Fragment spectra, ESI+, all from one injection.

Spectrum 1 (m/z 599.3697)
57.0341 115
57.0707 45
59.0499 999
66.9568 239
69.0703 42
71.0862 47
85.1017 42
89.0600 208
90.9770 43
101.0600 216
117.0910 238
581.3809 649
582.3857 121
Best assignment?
Likely formula C34H56O6 ([M+K]+, ion C34H56KO6+). Class: Steroids and steroid derivatives. This ion alone may not settle the call. Observed at 2520 s.
Annotated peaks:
  57.0341 C3H5O+
  57.0707 C4H9+
  59.0499 C3H7O+
  69.0703 C5H9+
  71.0862 C5H11+
  85.1017 C6H13+
  101.0600 C5H9O2+
  117.0910 C6H13O2+

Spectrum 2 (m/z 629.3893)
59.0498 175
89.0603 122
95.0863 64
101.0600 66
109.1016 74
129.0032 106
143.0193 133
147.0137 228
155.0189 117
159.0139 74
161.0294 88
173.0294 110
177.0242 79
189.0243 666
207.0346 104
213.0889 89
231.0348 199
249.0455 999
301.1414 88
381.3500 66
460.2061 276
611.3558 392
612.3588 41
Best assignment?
Fragments with one fitting formula: 109.1016 C8H13+, 101.0600 C5H9O2+, 95.0863 C7H11+, 89.0603 C4H9O2+, 59.0498 C3H7O+. No formula scored well. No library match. Observed at 2529 s.

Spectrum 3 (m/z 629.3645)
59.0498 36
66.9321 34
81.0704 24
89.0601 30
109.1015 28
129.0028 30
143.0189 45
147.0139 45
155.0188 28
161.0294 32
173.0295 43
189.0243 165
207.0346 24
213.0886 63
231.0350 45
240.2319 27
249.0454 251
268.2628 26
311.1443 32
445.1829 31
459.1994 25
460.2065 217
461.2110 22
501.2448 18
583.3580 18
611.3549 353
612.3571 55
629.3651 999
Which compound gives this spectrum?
Precursor loses H2O to 611.3549. Fragments with one fitting formula: 109.1015 C8H13+, 89.0601 C4H9O2+, 81.0704 C6H9+, 59.0498 C3H7O+. No formula scored well. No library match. Observed at 2517 s.

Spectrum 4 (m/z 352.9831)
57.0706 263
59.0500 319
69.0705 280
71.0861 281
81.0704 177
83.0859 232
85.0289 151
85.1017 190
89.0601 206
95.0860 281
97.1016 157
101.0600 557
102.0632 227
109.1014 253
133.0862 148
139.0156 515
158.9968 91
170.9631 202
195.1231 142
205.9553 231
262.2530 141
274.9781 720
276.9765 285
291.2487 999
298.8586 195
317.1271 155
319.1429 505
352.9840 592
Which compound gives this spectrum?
Fragments with one fitting formula: 133.0862 C6H13O3+, 109.1014 C8H13+, 101.0600 C5H9O2+, 97.1016 C7H13+, 95.0860 C7H11+, 89.0601 C4H9O2+, 85.1017 C6H13+, 85.0289 C4H5O2+, 83.0859 C6H11+, 81.0704 C6H9+, 71.0861 C5H11+, 69.0705 C5H9+. Commonly read as 89.0601 (polyethylene glycol unit), though other structures fit. No formula scored well. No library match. Observed at 2518 s.

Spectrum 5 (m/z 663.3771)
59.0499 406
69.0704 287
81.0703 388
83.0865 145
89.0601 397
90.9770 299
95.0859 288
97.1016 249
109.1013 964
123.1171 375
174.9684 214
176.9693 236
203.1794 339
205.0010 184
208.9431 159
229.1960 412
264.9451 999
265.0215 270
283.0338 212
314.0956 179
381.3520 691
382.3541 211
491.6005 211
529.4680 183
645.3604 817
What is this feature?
Fragments with one fitting formula: 123.1171 C9H15+, 109.1013 C8H13+, 97.1016 C7H13+, 95.0859 C7H11+, 89.0601 C4H9O2+, 81.0703 C6H9+, 69.0704 C5H9+. Commonly read as 89.0601 (polyethylene glycol unit), though other structures fit. No formula scored well. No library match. Observed at 2539 s.

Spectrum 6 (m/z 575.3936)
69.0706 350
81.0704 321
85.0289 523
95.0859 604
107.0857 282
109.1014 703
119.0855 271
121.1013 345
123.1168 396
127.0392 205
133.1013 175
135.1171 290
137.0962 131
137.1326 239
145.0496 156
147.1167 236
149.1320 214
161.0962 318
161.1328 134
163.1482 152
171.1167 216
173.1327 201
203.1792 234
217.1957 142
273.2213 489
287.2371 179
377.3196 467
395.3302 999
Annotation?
Likely formula C34H54O7 ([M+H]+, ion C34H55O7+). Observed at 2520 s.
Annotated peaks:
  69.0706 C5H9+
  81.0704 C6H9+
  85.0289 C4H5O2+
  95.0859 C7H11+
  107.0857 C8H11+
  109.1014 C8H13+
  119.0855 C9H11+
  121.1013 C9H13+
  123.1168 C9H15+
  127.0392 C6H7O3+
  133.1013 C10H13+
  135.1171 C10H15+
  137.0962 C9H13O+
  137.1326 C10H17+
  145.0496 C6H9O4+
  147.1167 C11H15+
  149.1320 C11H17+
  161.0962 C11H13O+
  161.1328 C12H17+
  163.1482 C12H19+
  171.1167 C13H15+
  173.1327 C13H17+
  203.1792 C15H23+
  217.1957 C16H25+
  273.2213 C19H29O+
  287.2371 C20H31O+

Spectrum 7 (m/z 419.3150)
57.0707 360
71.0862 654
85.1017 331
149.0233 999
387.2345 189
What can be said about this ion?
Fragments with one fitting formula: 149.0233 C8H5O3+, 85.1017 C6H13+, 71.0862 C5H11+. Commonly read as 149.0233 (phthalate), though other structures fit. No formula scored well. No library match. Observed at 2544 s.

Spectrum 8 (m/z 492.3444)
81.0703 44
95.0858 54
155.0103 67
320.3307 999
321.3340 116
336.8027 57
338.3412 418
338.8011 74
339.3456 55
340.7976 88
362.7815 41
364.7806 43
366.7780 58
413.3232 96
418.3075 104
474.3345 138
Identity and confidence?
Composition C25H51NO6P+; not identified further. Observed at 2536 s.

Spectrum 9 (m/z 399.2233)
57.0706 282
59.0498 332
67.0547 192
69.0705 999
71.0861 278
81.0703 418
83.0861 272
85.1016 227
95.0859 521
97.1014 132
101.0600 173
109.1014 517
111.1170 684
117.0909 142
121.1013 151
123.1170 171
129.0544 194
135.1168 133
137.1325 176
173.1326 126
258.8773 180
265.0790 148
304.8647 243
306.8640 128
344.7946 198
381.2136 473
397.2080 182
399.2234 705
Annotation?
Precursor loses H2O to 381.2136. Candidate ion formulas, none certain: C18H31N4O6+ 0.88. If right, neutral C18H30N4O6, [M+H]+. Assuming C18H31N4O6+: fragment formulas: 381.2136 C18H29N4O5+, 173.1326 C13H17+, 137.1325 C10H17+, 135.1168 C10H15+, 129.0544 C6H9O3+, 123.1170 C9H15+, 121.1013 C9H13+, 117.0909 C6H13O2+, 111.1170 C8H15+, 109.1014 C8H13+, 101.0600 C5H9O2+, 97.1014 C7H13+, 95.0859 C7H11+, 85.1016 C6H13+, 83.0861 C6H11+, 81.0703 C6H9+, 71.0861 C5H11+, 69.0705 C5H9+, 67.0547 C5H7+, 59.0498 C3H7O+, 57.0706 C4H9+. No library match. Observed at 2526 s.

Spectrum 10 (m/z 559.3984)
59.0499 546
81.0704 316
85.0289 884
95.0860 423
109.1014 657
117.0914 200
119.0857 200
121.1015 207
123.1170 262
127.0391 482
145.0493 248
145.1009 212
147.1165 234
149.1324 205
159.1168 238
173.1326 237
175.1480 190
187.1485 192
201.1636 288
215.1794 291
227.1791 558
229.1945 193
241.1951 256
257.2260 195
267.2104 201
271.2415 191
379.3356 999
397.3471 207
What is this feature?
Composition C34H55O6+; not identified further. Class: Steroids and steroid derivatives. Observed at 2516 s.
Annotated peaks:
  59.0499 C3H7O+
  81.0704 C6H9+
  85.0289 C4H5O2+
  95.0860 C7H11+
  109.1014 C8H13+
  117.0914 C6H13O2+
  119.0857 C9H11+
  121.1015 C9H13+
  123.1170 C9H15+
  127.0391 C6H7O3+
  145.0493 C6H9O4+
  145.1009 C11H13+
  147.1165 C11H15+
  149.1324 C11H17+
  159.1168 C12H15+
  173.1326 C13H17+
  175.1480 C13H19+
  187.1485 C14H19+
  201.1636 C15H21+
  215.1794 C16H23+
  227.1791 C17H23+
  241.1951 C18H25+
  397.3471 C28H45O+

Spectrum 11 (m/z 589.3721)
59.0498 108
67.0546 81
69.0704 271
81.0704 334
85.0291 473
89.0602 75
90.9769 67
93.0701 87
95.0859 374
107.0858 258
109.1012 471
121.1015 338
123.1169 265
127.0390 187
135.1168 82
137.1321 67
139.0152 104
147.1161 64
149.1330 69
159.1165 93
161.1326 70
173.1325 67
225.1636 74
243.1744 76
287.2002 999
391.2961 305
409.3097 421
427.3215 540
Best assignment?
Tentative composition C34H53O8+. This scan alone may not settle the call. Observed at 2527 s.
Annotated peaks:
  59.0498 C3H7O+
  67.0546 C5H7+
  69.0704 C5H9+
  81.0704 C6H9+
  85.0291 C4H5O2+
  93.0701 C7H9+
  95.0859 C7H11+
  107.0858 C8H11+
  109.1012 C8H13+
  121.1015 C9H13+
  123.1169 C9H15+
  127.0390 C6H7O3+
  135.1168 C10H15+
  137.1321 C10H17+
  149.1330 C11H17+
  159.1165 C12H15+
  161.1326 C12H17+
  173.1325 C13H17+
  225.1636 C17H21+
  243.1744 C17H23O+
  427.3215 C28H43O3+

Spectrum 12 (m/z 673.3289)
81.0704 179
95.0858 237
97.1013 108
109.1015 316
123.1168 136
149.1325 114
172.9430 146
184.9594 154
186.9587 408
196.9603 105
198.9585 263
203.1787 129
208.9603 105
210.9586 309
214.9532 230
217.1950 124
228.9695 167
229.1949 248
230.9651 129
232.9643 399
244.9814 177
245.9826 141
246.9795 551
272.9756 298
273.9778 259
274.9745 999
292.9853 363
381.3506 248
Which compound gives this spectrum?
Fragments with one fitting formula: 149.1325 C11H17+, 123.1168 C9H15+, 109.1015 C8H13+, 97.1013 C7H13+, 95.0858 C7H11+, 81.0704 C6H9+. No formula scored well. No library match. Observed at 2544 s.

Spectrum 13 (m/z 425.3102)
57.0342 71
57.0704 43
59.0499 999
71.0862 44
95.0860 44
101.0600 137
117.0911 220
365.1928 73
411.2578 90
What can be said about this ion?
[M+H]+ of C21H44O8; probably PPG (7), CC(O)COC(C)COC(C)COC(C)COC(C)COC(C)COC(C)CO or a near isomer. Class: Organooxygen compounds. Observed at 2527 s.
Annotated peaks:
  57.0342 C3H5O+
  57.0704 C4H9+
  59.0499 C3H7O+
  71.0862 C5H11+
  95.0860 C7H11+
  101.0600 C5H9O2+
  117.0911 C6H13O2+
Ranked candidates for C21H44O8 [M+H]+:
  PPG (7), CC(O)COC(C)COC(C)COC(C)COC(C)COC(C)COC(C)CO: 33%
  CC(O)COCC(C)OCC(C)OCC(C)OCC(C)OCC(C)OCC(C)O: 6%
  none of these: 61%

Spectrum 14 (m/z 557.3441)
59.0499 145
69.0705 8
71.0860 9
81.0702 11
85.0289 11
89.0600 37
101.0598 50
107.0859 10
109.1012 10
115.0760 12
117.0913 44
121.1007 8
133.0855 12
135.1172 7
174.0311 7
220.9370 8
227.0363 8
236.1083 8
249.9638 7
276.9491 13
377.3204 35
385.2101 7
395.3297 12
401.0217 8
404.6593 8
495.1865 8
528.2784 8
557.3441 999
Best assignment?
Fragments with one fitting formula: 117.0913 C6H13O2+, 115.0760 C6H11O2+, 109.1012 C8H13+, 107.0859 C8H11+, 101.0598 C5H9O2+, 89.0600 C4H9O2+, 85.0289 C4H5O2+, 81.0702 C6H9+, 71.0860 C5H11+, 69.0705 C5H9+. Commonly read as 89.0600 (polyethylene glycol unit), though other structures fit. No formula scored well. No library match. Observed at 2528 s.

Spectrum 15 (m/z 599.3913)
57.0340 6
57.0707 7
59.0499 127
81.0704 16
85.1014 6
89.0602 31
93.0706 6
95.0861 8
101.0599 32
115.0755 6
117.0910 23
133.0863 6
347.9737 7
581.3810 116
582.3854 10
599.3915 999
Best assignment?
Fragments with one fitting formula: 133.0863 C6H13O3+, 117.0910 C6H13O2+, 101.0599 C5H9O2+, 95.0861 C7H11+, 89.0602 C4H9O2+, 81.0704 C6H9+. Commonly read as 89.0602 (polyethylene glycol unit), though other structures fit. No formula scored well. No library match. Observed at 2520 s.

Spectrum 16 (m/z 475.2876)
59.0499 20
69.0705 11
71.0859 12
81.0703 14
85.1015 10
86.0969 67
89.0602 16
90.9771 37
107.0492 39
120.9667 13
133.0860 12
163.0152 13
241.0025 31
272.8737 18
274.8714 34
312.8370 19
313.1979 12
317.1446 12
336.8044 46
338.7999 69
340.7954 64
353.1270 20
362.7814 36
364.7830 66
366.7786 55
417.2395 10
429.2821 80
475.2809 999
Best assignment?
Fragments with one fitting formula: 133.0860 C6H13O3+, 107.0492 C7H7O+, 89.0602 C4H9O2+, 86.0969 C5H12N+, 85.1015 C6H13+, 81.0703 C6H9+, 71.0859 C5H11+, 69.0705 C5H9+. Commonly read as 89.0602 (polyethylene glycol unit), 86.0969 (leucine or isoleucine immonium), though other structures fit. No formula scored well. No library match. Observed at 2541 s.

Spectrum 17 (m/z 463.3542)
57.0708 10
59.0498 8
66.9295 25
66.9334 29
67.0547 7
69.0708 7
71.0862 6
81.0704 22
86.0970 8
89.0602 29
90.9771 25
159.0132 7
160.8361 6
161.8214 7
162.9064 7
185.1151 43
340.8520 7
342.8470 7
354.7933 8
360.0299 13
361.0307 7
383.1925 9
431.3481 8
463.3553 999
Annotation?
Fragments with one fitting formula: 89.0602 C4H9O2+, 86.0970 C5H12N+, 81.0704 C6H9+, 71.0862 C5H11+, 67.0547 C5H7+, 59.0498 C3H7O+. Commonly read as 89.0602 (polyethylene glycol unit), 86.0970 (leucine or isoleucine immonium), though other structures fit. No formula scored well. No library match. Observed at 2547 s.

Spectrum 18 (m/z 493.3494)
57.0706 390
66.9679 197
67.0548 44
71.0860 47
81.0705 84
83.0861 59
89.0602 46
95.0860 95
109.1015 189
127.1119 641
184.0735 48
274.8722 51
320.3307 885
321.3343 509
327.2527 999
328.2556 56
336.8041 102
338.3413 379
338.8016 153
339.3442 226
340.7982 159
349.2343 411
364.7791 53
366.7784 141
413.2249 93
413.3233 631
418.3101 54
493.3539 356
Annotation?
Composition C27H50NaO6+; not identified further. Observed at 2548 s.

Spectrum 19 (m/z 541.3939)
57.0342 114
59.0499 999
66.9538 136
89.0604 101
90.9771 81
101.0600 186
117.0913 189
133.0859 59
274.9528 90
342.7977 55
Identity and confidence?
Tentatively PPG (9), CC(O)COC(C)COC(C)COC(C)COC(C)COC(C)COC(C)COC(C)COC(C)CO (C27H56O10, [M+H]+). Class: Organooxygen compounds. Observed at 2543 s.
Annotated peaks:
  57.0342 C3H5O+
  59.0499 C3H7O+
  89.0604 C4H9O2+
  101.0600 C5H9O2+
  117.0913 C6H13O2+
  133.0859 C6H13O3+
Ranked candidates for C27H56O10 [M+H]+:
  PPG (9), CC(O)COC(C)COC(C)COC(C)COC(C)COC(C)COC(C)COC(C)COC(C)CO: 62%
  none of these: 38%

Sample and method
Sample origin: Bathymodiolus brooksi
Instrument: Q Exactive
Preparation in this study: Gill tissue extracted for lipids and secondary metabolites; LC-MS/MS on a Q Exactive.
Material: gill tissue
Dataset: Bathymodiolus comp
Keywords: metabolomics
Accession: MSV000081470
